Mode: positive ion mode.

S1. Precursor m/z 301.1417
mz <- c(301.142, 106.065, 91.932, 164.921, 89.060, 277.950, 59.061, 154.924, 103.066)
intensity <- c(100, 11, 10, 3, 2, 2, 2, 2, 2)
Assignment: By mass alone: 106.065 C7H8N+, 89.060 C4H9O2+, 59.061 C2H7N2+. Often a marker: 89.060 (polyethylene glycol unit); isomers are possible. Retention time: 453 s.

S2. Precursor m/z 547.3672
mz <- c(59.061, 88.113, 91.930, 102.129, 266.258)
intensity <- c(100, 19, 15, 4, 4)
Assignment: By mass alone: 88.113 C5H14N+, 59.061 C2H7N2+. Retention time: 453 s.

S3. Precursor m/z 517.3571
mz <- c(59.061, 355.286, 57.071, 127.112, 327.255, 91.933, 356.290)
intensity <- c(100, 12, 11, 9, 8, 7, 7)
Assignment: By mass alone: 59.061 C2H7N2+, 57.071 C4H9+. Retention time: 455 s.

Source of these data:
Organism: Homo sapiens
Mass spectrometer: Q-Exactive
Study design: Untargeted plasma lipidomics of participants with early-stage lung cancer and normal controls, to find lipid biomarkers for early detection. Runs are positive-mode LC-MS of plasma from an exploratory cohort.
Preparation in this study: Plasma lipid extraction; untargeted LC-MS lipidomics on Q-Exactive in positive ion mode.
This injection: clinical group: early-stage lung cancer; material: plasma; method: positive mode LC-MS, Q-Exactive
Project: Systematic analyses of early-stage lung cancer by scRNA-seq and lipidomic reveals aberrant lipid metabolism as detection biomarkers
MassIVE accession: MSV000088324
